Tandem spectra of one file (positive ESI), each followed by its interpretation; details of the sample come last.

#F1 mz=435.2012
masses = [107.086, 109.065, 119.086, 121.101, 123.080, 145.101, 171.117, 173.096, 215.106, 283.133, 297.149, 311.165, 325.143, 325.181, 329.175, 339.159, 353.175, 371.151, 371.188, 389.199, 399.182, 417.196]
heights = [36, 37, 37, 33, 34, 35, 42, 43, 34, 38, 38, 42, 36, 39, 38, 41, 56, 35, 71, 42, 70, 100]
annotation = ["C8H11+", "C7H9O+", "C9H11+", "C9H13+", "C8H11O+", "C11H13+", "C13H15+", "C12H13O+", "C14H15O2+", "C18H19O3+", "C19H21O3+", "C20H23O3+", "C20H21O4+", "C21H25O3+", "C20H25O4+", "C21H23O4+ (C2H8O4 lost)", "C22H25O4+ (CH6O4 lost)", "", "", "", "", ""]
Likely formula C23H30O8 ([M+H]+, ion C23H31O8+). Estimated probability 0.83. tR 6.4 min.

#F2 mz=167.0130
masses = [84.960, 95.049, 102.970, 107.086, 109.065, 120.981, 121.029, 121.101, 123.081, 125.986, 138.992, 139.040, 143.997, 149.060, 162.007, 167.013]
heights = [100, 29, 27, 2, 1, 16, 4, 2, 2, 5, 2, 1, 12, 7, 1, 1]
Reads as inorganic or metal-containing ion. Estimated probability 0.80. tR 6.8 min.

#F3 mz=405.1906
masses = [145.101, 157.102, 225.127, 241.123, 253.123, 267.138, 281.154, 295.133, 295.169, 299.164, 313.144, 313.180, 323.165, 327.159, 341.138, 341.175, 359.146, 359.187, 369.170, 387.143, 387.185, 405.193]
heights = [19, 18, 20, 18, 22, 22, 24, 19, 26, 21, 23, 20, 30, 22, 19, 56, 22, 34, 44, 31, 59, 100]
annotation = ["C11H13+", "C12H13+", "C16H17O+", "C16H17O2+", "C17H17O2+", "C18H19O2+", "C19H21O2+", "C19H19O3+", "C20H23O2+", "C19H23O3+", "C19H21O4+ (C3H8O3 lost)", "C20H25O3+ (C2H4O4 lost)", "C21H23O3+ (CH6O4 lost)", "C20H23O4+ (C2H6O3 lost)", "C20H21O5+ (C2H8O2 lost)", "C21H25O4+ (CH2O2 + H2O lost)", "", "", "C22H25O5+ (2 H2O lost)", "", "", "C22H29O7+ (precursor)"]
Likely formula C22H28O7 ([M+H]+, ion C22H29O7+). Estimated probability 0.83. tR 6.3 min.

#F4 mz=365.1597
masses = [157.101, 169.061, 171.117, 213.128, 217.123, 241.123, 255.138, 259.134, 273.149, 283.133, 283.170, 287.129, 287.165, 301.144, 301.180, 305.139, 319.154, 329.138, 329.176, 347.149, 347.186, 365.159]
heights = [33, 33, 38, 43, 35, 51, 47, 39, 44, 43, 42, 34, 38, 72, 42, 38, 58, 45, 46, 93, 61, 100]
annotation = ["C12H13+", "", "C13H15+", "C15H17O+", "C14H17O2+", "C16H17O2+", "C17H19O2+", "C16H19O3+", "C17H21O3+ (C2H4O4 lost)", "C18H19O3+ (CH6O4 lost)", "", "C17H19O4+ (C2H6O3 lost)", "C18H23O3+ (CH2O4 lost)", "C18H21O4+ (CH2O2 + H2O lost)", "", "C17H21O5+ (C2H4O2 lost)", "C18H23O5+ (CH2O2 lost)", "C19H21O5+ (2 H2O lost)", "", "C19H23O6+ (H2O lost)", "", "C19H25O7+ (precursor)"]
Likely formula C19H24O7 ([M+H]+, ion C19H25O7+). Estimated probability 0.89. tR 6.5 min.

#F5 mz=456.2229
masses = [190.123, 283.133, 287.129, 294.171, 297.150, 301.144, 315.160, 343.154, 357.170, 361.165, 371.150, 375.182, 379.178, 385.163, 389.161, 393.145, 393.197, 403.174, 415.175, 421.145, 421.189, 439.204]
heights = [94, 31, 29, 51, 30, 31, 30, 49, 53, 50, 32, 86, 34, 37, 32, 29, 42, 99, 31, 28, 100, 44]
annotation = ["C12H16NO+", "", "", "C16H24NO4+", "C19H21O3+", "", "C19H23O4+", "C20H23O5+", "C21H25O5+ (CH9NO4 lost)", "C20H25O6+ (C2H9NO3 lost)", "", "", "", "", "C21H25O7+ (CH9NO2 lost)", "", "", "", "", "", "", ""]
Composition C22H34NO9+; not identified further. Estimated probability 1.00. tR 6.6 min.

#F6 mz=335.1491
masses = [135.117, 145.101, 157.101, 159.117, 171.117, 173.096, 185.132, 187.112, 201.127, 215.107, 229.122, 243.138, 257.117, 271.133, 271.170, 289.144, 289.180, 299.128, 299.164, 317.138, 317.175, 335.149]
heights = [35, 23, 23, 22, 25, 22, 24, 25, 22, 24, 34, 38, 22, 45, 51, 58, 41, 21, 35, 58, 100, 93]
annotation = ["C10H15+", "C11H13+", "C12H13+", "C12H15+", "C13H15+", "C12H13O+", "C14H17+", "C13H15O+", "C14H17O+", "C14H15O2+", "C15H17O2+", "C16H19O2+ (C2H4O4 lost)", "C16H17O3+ (C2H6O3 lost)", "C17H19O3+ (CH2O2 + H2O lost)", "", "C17H21O4+ (CH2O2 lost)", "", "C18H19O4+ (2 H2O lost)", "", "C18H21O5+ (H2O lost)", "", "C18H23O6+ (precursor)"]
Likely formula C18H22O6 ([M+H]+, ion C18H23O6+). Estimated probability 0.73. tR 6.5 min.

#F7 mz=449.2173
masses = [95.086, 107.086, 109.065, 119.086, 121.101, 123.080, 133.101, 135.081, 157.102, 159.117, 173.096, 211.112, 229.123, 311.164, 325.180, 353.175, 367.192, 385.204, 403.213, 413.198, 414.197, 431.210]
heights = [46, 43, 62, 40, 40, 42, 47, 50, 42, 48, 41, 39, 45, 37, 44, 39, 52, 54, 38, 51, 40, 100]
annotation = ["C7H11+", "C8H11+", "C7H9O+", "C9H11+", "C9H13+", "C8H11O+", "C10H13+", "C9H11O+", "C12H13+", "C12H15+", "C12H13O+", "C15H15O+", "C15H17O2+", "C20H23O3+", "C21H25O3+", "C22H25O4+ (C2H8O4 lost)", "C23H27O4+ (CH6O4 lost)", "", "", "", "", ""]
Likely formula C24H32O8 ([M+H]+, ion C24H33O8+). A better scan would help confirm this. Estimated probability 0.77. tR 7.2 min.
Possible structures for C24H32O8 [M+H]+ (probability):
  Atranone H, CC1=CCC2C(C)(CCC(C)=C3OC(=O)C4C3C1OC4(C)O)OC(=O)C(=O)C2(O)C(C)C: 13%
  other: 87%

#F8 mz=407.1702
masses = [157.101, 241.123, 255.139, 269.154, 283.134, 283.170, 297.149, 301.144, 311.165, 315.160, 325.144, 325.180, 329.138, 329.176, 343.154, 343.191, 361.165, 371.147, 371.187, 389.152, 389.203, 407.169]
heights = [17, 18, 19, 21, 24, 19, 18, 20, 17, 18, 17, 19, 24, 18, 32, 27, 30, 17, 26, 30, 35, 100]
annotation = ["C12H13+", "C16H17O2+", "C17H19O2+", "C18H21O2+", "C18H19O3+", "C19H23O2+", "C19H21O3+", "C18H21O4+", "C20H23O3+ (CH4O5 lost)", "C19H23O4+ (C2H4O4 lost)", "C20H21O4+ (CH6O4 lost)", "", "C19H21O5+ (C2H6O3 lost)", "C20H25O4+ (CH2O4 lost)", "C20H23O5+ (CH2O2 + H2O lost)", "", "C20H25O6+ (CH2O2 lost)", "", "", "", "", "C21H27O8+ (precursor)"]
Likely formula C21H26O8 ([M+H]+, ion C21H27O8+). Estimated probability 0.84. tR 6.7 min.

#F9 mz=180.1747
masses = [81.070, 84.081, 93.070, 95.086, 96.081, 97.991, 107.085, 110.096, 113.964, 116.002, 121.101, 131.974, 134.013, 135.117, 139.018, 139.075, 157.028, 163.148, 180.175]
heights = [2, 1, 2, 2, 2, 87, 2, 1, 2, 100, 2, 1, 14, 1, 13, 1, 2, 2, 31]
Composition C12H22N+; not identified further. A better scan would help confirm this. Much of the strong signal is not assigned to this ion. tR 7.4 min.

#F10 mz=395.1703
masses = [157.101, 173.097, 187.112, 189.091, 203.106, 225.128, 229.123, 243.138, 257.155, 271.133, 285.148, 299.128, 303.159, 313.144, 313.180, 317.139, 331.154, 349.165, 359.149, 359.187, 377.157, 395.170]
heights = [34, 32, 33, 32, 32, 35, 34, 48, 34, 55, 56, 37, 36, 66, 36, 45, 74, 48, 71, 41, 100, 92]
annotation = ["C12H13+", "C12H13O+", "C13H15O+", "C12H13O2+", "C13H15O2+", "C16H17O+", "C15H17O2+", "C16H19O2+", "C17H21O2+", "C17H19O3+", "C18H21O3+", "C18H19O4+ (C2H8O4 lost)", "C18H23O4+ (C2H4O4 lost)", "C19H21O4+ (CH6O4 lost)", "", "C18H21O5+ (C2H6O3 lost)", "C19H23O5+ (CH2O2 + H2O lost)", "C19H25O6+ (CH2O2 lost)", "C20H23O6+ (2 H2O lost)", "", "", "C20H27O8+ (precursor)"]
Likely formula C20H26O8 ([M+H]+, ion C20H27O8+). Estimated probability 0.87. tR 6.3 min.

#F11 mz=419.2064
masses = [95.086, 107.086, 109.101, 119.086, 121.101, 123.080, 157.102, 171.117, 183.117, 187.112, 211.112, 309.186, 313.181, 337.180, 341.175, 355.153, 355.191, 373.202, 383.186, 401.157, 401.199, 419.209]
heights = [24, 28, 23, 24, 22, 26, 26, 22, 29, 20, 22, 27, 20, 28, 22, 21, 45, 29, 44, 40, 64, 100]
annotation = ["C7H11+", "C8H11+", "C8H13+", "C9H11+", "C9H13+", "C8H11O+", "C12H13+", "C13H15+", "C14H15+", "C13H15O+", "C15H15O+", "C21H25O2+", "C20H25O3+", "C22H25O3+ (CH6O4 lost)", "C21H25O4+ (C2H6O3 lost)", "", "C22H27O4+ (CH2O2 + H2O lost)", "C22H29O5+ (CH2O2 lost)", "C23H27O5+ (2 H2O lost)", "", "", "C23H31O7+ (precursor)"]
Ion formula probably C23H31O7+. Estimated probability 0.82. tR 7.3 min.

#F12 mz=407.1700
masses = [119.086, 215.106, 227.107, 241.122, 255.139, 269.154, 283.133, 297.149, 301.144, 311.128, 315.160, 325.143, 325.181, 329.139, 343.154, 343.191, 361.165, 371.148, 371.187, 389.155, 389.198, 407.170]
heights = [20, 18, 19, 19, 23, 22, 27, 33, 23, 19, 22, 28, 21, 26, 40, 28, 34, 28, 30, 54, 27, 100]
annotation = ["C9H11+", "C14H15O2+", "C15H15O2+", "C16H17O2+", "C17H19O2+", "C18H21O2+", "C18H19O3+", "C19H21O3+", "C18H21O4+", "C19H19O4+ (C2H8O4 lost)", "C19H23O4+ (C2H4O4 lost)", "C20H21O4+ (CH6O4 lost)", "", "C19H21O5+ (C2H6O3 lost)", "C20H23O5+ (CH2O2 + H2O lost)", "", "C20H25O6+ (CH2O2 lost)", "C21H23O6+ (2 H2O lost)", "", "", "", "C21H27O8+ (precursor)"]
Likely formula C21H26O8 ([M+H]+, ion C21H27O8+). Estimated probability 0.86. tR 6.2 min.

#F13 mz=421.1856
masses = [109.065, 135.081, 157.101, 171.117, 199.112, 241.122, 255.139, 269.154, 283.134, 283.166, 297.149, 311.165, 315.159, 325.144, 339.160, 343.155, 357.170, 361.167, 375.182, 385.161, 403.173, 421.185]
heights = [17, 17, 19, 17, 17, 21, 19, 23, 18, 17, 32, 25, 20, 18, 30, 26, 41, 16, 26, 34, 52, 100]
annotation = ["C7H9O+", "C9H11O+", "C12H13+", "C13H15+", "C14H15O+", "C16H17O2+", "C17H19O2+", "C18H21O2+", "C18H19O3+", "", "C19H21O3+", "C20H23O3+", "C19H23O4+", "C20H21O4+ (C2H8O4 lost)", "C21H23O4+ (CH6O4 lost)", "C20H23O5+ (C2H6O3 lost)", "C21H25O5+ (CH2O2 + H2O lost)", "", "", "", "", "C22H29O8+ (precursor)"]
Likely formula C22H28O8 ([M+H]+, ion C22H29O8+). Estimated probability 0.90. tR 6.4 min.

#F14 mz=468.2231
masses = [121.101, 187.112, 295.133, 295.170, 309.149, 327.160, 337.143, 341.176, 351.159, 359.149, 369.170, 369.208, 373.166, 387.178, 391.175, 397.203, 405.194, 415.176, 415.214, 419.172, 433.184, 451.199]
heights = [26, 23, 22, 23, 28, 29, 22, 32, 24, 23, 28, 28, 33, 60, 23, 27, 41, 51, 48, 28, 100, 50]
annotation = ["C9H13+", "C13H15O+", "", "C20H23O2+", "C20H21O3+", "C20H23O4+", "C21H21O4+", "C21H25O4+", "C22H23O4+", "C20H23O6+", "C22H25O5+ (CH9NO4 lost)", "", "", "", "C21H27O7+ (C2H7NO2 lost)", "", "", "C23H27O7+ (2 H2O + NH3 lost)", "", "C22H27O8+ (CH7NO lost)", "", ""]
Likely formula C23H30O9 ([M+NH4]+, ion C23H34NO9+). Estimated probability 0.93. tR 6.8 min.

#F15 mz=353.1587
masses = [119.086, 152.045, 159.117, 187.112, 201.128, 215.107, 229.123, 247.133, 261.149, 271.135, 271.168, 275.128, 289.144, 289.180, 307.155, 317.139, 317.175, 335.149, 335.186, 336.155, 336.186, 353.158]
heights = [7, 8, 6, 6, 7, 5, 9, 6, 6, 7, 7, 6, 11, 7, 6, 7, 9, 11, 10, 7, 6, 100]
annotation = ["C9H11+", "", "C12H15+", "C13H15O+", "C14H17O+", "C14H15O2+", "C15H17O2+", "C15H19O3+", "C16H21O3+ (C2H4O4 lost)", "", "", "C16H19O4+ (C2H6O3 lost)", "C17H21O4+ (CH2O2 + H2O lost)", "", "C17H23O5+ (CH2O2 lost)", "C18H21O5+ (2 H2O lost)", "", "C18H23O6+ (H2O lost)", "", "", "", "C18H25O7+ (precursor)"]
Likely formula C18H24O7 ([M+H]+, ion C18H25O7+). Estimated probability 0.87. tR 7.0 min.

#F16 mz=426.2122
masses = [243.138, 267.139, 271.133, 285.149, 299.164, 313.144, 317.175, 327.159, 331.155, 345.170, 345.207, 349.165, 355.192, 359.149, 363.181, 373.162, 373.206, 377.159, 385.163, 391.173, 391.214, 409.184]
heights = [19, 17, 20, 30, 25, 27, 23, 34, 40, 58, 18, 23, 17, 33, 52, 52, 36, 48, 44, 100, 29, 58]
annotation = ["C16H19O2+", "", "", "C18H21O3+", "C19H23O3+", "C19H21O4+", "C19H25O4+", "C20H23O4+ (CH9NO4 lost)", "C19H23O5+ (C2H9NO3 lost)", "C20H25O5+ (CH7NO3 lost)", "", "C19H25O6+ (C2H7NO2 lost)", "", "C20H23O6+ (CH9NO2 lost)", "C20H27O6+ (CH5NO2 lost)", "", "", "C20H25O7+ (CH7NO lost)", "", "", "", ""]
Likely formula C21H28O8 ([M+NH4]+, ion C21H32NO8+). Estimated probability 0.97. tR 7.3 min.

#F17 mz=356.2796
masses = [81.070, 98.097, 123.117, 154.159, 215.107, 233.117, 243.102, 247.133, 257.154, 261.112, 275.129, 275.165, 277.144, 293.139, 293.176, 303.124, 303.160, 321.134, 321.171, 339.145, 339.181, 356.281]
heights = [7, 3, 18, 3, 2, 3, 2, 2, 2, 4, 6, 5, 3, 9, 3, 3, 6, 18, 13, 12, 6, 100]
Likely formula C20H37NO4 ([M+H]+, ion C20H38NO4+). tR 6.4 min.

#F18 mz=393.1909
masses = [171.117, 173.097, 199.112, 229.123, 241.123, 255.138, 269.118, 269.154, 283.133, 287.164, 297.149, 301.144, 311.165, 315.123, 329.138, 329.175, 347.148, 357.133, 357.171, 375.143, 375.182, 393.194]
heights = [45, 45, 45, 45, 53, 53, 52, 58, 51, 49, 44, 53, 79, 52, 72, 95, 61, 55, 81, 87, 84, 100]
annotation = ["C13H15+", "C12H13O+", "C14H15O+", "C15H17O2+", "C16H17O2+", "C17H19O2+", "", "C18H21O2+", "C18H19O3+", "C18H23O3+", "C19H21O3+ (C2H8O4 lost)", "C18H21O4+ (C3H8O3 lost)", "C20H23O3+ (CH6O4 lost)", "C18H19O5+ (C3H10O2 lost)", "C19H21O5+ (C2H8O2 lost)", "C20H25O4+ (CH2O2 + H2O lost)", "C19H23O6+ (C2H6O lost)", "", "C21H25O5+ (2 H2O lost)", "", "", "C21H29O7+ (precursor)"]
Likely formula C21H28O7 ([M+H]+, ion C21H29O7+). Estimated probability 0.89. tR 6.1 min.

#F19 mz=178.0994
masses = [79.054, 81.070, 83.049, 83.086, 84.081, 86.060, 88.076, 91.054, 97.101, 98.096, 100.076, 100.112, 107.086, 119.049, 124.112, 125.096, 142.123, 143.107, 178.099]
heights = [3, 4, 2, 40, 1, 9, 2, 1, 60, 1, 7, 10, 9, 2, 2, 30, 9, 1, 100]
annotation = ["C6H7+ (C2H10ClNO lost)", "C6H9+ (C2H8ClNO lost)", "", "C6H11+ (C2H6ClNO lost)", "", "C4H8NO+ (C4H9Cl lost)", "", "", "C7H13+ (CH4ClNO lost)", "", "C5H10NO+ (C3H7Cl lost)", "C6H14N+ (C2H3ClO lost)", "", "", "", "", "C8H16NO+ (HCl lost)", "", "C8H17ClNO+ (precursor)"]
Tentatively 8-chlorooctanamide, NC(=O)CCCCCCCCl (C8H16ClNO, [M+H]+). Estimated probability 0.64. tR 6.6 min.
Possible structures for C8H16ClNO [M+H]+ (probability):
  8-chlorooctanamide, NC(=O)CCCCCCCCl: 64%
  other: 36%

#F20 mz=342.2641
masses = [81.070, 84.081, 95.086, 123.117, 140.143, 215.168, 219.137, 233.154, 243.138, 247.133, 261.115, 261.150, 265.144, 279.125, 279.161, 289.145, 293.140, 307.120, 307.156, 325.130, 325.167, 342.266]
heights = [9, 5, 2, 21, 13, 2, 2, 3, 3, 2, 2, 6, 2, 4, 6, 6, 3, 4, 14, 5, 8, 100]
Low-mass fragments fit 140.143 C9H18N+, 123.117 C9H15+, 95.086 C7H11+, 84.081 C5H10N+, 81.070 C6H9+. Formula: undetermined. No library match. tR 6.4 min.

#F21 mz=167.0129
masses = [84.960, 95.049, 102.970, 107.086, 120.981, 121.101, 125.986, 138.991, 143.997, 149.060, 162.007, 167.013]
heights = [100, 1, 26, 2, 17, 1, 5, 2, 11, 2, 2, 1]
Reads as inorganic or metal-containing ion. Estimated probability 0.80. tR 7.2 min.

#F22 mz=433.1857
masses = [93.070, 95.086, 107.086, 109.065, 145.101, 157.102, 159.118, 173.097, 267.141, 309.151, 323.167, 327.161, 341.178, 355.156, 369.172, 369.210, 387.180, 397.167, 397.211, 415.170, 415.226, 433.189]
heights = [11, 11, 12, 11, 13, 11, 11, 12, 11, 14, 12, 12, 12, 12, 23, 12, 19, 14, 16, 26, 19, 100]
Composition C23H29O8+; not identified further. A better scan would help confirm this. tR 6.8 min.

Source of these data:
Mass spectrometer: Q Exactive
This injection: method: C18 reverse phase, Q Exactive, positive ESI; run type: pooled QC
Data set: Lab ETNP 2017 and 2018
